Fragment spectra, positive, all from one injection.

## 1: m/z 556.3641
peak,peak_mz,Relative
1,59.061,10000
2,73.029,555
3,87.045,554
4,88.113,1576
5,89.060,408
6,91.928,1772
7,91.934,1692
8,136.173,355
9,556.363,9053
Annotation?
Small ions: 88.113 C5H14N+, 87.045 C4H7O2+, 73.029 C3H5O2+, 59.061 C2H7N2+. Eluted at 464 s.

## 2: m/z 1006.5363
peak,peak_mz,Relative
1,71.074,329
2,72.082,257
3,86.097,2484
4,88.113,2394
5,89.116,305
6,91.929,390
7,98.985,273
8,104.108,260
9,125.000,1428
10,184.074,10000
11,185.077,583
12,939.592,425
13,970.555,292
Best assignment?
Small ions: 88.113 C5H14N+, 86.097 C5H12N+. Eluted at 458 s.

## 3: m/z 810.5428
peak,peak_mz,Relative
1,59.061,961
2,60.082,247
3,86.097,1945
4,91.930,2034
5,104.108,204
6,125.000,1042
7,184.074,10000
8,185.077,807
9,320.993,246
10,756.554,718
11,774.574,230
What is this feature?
Small ions: 86.097 C5H12N+, 59.061 C2H7N2+. Eluted at 450 s.

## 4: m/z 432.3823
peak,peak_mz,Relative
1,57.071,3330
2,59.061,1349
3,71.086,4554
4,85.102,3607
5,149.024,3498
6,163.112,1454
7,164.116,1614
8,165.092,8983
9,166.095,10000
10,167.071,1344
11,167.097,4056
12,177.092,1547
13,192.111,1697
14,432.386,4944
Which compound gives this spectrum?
Small ions: 85.102 C6H13+, 71.086 C5H11+, 59.061 C2H7N2+, 57.071 C4H9+. Eluted at 598 s.

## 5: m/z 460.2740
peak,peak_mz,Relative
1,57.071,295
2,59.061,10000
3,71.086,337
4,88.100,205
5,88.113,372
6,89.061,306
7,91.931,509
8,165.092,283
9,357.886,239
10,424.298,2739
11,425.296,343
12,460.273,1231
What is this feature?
Neutral losses: HCl to 424.298. Small ions: 59.061 C2H7N2+. Eluted at 416 s.

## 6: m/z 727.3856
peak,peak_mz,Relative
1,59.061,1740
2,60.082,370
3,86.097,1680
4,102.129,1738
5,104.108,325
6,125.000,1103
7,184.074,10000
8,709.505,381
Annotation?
Small ions: 102.129 C6H16N+, 86.097 C5H12N+, 59.061 C2H7N2+. Eluted at 646 s.

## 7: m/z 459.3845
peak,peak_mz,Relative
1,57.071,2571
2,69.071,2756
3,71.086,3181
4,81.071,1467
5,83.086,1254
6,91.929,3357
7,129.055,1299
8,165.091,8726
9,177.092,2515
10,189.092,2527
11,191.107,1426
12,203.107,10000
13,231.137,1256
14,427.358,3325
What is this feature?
Ion formula C30H51O3+; adduct and structure open. A better scan would help confirm this. Eluted at 537 s.
Peak formulas, by exact mass: 57.071 C4H9+; 69.071 C5H9+; 71.086 C5H11+; 81.071 C6H9+; 83.086 C6H11+; 129.055 C6H9O3+; 165.091 C10H13O2+; 177.092 C11H13O2+; 189.092 C12H13O2+; 191.107 C12H15O2+; 203.107 C13H15O2+; 427.358 C29H47O2+ (loss of CH4O)

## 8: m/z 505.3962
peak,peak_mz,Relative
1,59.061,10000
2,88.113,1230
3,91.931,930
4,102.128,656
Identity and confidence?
Small ions: 102.128 C6H16N+, 88.113 C5H14N+, 59.061 C2H7N2+. Eluted at 441 s.

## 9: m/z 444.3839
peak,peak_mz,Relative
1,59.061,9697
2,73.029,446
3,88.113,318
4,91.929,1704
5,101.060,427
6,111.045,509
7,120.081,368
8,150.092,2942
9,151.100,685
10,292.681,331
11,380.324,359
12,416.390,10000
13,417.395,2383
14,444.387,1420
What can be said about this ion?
Neutral losses: CO to 416.390. Small ions: 59.061 C2H7N2+. Eluted at 453 s.

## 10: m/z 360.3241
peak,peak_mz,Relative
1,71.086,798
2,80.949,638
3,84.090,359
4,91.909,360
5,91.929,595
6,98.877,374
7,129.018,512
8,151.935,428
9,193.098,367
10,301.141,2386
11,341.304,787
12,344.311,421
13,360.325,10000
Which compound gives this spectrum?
Ion formula C22H43NNaO+; adduct and structure open. This ion alone may not settle the call. Eluted at 495 s.

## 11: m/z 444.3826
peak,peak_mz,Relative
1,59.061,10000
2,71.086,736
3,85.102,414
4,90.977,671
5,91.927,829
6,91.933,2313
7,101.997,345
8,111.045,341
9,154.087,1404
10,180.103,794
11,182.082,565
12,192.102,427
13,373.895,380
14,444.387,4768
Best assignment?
Tentative composition C29H50NO2+. This ion alone may not settle the call. Some main peaks are unassigned, so the spectrum may be mixed. Eluted at 549 s.

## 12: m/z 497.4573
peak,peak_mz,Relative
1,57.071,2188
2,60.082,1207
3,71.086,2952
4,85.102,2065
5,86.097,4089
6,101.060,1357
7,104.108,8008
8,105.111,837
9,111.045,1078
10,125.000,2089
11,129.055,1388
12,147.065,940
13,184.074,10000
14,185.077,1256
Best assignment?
Small ions: 104.108 C5H14NO+, 86.097 C5H12N+, 85.102 C6H13+, 71.086 C5H11+, 60.082 C3H10N+, 57.071 C4H9+. Eluted at 618 s.

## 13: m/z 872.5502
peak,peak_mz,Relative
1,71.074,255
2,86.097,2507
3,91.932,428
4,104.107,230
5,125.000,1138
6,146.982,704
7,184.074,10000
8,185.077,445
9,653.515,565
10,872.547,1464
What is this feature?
Tentative composition C47H80NNaO10P+. This ion alone may not settle the call. Eluted at 640 s.
Peak formulas, by exact mass: 86.097 C5H12N+; 146.982 C2H5NaO4P+; 872.547 C47H80NNaO10P+ (precursor)

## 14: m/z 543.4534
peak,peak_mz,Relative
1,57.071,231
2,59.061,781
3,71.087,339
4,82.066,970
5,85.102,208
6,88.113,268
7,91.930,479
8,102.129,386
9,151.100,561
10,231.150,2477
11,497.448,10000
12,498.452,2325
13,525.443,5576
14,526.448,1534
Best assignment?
Neutral losses: H2O to 525.443, CH2O2 to 497.448. Small ions: 82.066 C5H8N+, 59.061 C2H7N2+. Eluted at 411 s.

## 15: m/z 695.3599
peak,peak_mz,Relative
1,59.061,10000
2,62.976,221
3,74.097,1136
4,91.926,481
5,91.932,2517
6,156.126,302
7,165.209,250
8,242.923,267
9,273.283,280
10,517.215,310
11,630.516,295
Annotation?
Tentative composition C35H57N2O8P2+. This ion alone may not settle the call. Eluted at 415 s.
Peak formulas, by exact mass: 59.061 C2H7N2+; 74.097 C4H12N+

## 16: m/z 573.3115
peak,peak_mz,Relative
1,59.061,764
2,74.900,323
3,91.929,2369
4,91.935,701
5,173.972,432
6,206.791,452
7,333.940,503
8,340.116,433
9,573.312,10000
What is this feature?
Tentative composition C34H47NaO4P+. This ion alone may not settle the call. Eluted at 555 s.

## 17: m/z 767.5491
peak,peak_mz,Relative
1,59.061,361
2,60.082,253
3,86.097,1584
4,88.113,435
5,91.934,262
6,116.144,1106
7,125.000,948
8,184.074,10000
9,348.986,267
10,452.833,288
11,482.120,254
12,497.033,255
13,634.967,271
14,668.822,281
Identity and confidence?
Small ions: 116.144 C7H18N+, 86.097 C5H12N+. Eluted at 500 s.

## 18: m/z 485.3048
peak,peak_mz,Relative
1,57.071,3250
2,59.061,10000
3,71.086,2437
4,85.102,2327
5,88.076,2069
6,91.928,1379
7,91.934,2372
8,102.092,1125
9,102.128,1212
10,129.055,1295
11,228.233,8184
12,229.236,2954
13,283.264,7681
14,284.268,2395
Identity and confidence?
Formula candidates: C25H45N2O5S+ (score 0.10, explains 71%). Small ions: 102.128 C6H16N+, 88.076 C4H10NO+, 85.102 C6H13+, 71.086 C5H11+, 59.061 C2H7N2+, 57.071 C4H9+. Eluted at 586 s.

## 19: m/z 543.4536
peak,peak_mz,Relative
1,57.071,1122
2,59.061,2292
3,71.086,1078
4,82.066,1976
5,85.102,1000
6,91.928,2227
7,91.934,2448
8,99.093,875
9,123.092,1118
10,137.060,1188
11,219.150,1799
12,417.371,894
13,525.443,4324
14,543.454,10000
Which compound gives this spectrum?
Neutral losses: H2O to 525.443. Small ions: 99.093 C5H11N2+, 85.102 C6H13+, 82.066 C5H8N+, 71.086 C5H11+, 59.061 C2H7N2+, 57.071 C4H9+. Eluted at 533 s.

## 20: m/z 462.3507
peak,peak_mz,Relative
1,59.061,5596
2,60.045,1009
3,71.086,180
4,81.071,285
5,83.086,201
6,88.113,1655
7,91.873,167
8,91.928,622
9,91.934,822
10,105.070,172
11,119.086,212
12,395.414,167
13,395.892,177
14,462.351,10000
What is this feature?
Formula candidates: C30H44N3O+ (score 0.11, explains 73%). Small ions: 88.113 C5H14N+, 81.071 C6H9+, 60.045 C2H6NO+, 59.061 C2H7N2+. Eluted at 495 s.

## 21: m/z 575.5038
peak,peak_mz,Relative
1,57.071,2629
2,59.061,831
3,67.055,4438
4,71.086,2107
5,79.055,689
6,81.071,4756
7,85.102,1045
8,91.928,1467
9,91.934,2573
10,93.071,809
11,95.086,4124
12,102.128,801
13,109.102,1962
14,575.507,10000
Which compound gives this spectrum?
Tentative composition C37H67O4+. The call may need more than this one scan. Eluted at 632 s.
Peak formulas, by exact mass: 57.071 C4H9+; 67.055 C5H7+; 71.086 C5H11+; 79.055 C6H7+; 81.071 C6H9+; 85.102 C6H13+; 93.071 C7H9+; 95.086 C7H11+; 109.102 C8H13+; 575.507 C37H67O4+ (precursor)

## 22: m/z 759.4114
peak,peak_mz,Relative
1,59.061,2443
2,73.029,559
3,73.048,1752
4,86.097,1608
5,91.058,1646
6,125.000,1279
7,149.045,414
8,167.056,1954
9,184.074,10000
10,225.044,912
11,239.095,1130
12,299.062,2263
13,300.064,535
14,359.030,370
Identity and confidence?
Small ions: 86.097 C5H12N+, 73.029 C3H5O2+, 59.061 C2H7N2+. Eluted at 593 s.

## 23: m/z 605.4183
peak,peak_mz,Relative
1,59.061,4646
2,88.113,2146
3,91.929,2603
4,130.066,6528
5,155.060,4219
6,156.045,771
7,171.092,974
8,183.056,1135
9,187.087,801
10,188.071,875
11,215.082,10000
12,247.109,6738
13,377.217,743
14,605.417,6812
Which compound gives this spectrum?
Formula candidates: C34H57N2O7+ (score 0.09, explains 87%). Small ions: 88.113 C5H14N+, 59.061 C2H7N2+. Eluted at 423 s.

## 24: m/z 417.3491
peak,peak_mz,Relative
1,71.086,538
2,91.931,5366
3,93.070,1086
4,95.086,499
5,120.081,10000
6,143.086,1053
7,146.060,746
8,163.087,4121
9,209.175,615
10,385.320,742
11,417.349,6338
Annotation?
Small ions: 120.081 C8H10N+, 93.070 C7H9+, 71.086 C5H11+. Eluted at 437 s.

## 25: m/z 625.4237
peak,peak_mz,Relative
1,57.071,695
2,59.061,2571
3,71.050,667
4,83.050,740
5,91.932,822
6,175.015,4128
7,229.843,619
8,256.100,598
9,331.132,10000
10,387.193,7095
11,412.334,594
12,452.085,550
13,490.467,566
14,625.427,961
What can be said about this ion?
Small ions: 59.061 C2H7N2+, 57.071 C4H9+. Eluted at 527 s.

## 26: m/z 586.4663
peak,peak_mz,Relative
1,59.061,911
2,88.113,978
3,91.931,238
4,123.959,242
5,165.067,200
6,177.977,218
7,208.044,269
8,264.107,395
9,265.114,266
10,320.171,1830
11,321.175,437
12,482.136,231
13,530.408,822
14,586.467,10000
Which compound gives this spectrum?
Neutral losses: C4H8 to 530.408. Small ions: 88.113 C5H14N+, 59.061 C2H7N2+. Eluted at 575 s.

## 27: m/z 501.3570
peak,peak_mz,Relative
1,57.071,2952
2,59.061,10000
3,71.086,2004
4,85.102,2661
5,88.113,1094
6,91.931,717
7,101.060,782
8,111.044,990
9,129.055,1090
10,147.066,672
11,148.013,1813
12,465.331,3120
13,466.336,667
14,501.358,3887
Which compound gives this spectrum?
Small ions: 88.113 C5H14N+, 85.102 C6H13+, 71.086 C5H11+, 59.061 C2H7N2+, 57.071 C4H9+. Eluted at 421 s.

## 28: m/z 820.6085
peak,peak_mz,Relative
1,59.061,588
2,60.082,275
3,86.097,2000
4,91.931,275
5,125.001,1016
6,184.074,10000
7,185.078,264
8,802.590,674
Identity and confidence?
Small ions: 86.097 C5H12N+, 59.061 C2H7N2+. Eluted at 482 s.

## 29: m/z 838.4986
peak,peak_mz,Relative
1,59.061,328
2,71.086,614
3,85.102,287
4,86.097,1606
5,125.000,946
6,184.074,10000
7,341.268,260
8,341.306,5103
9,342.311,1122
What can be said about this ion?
Small ions: 86.097 C5H12N+, 71.086 C5H11+. Eluted at 567 s.

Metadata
Species: Homo sapiens
Acquired on: Q-Exactive
Preparation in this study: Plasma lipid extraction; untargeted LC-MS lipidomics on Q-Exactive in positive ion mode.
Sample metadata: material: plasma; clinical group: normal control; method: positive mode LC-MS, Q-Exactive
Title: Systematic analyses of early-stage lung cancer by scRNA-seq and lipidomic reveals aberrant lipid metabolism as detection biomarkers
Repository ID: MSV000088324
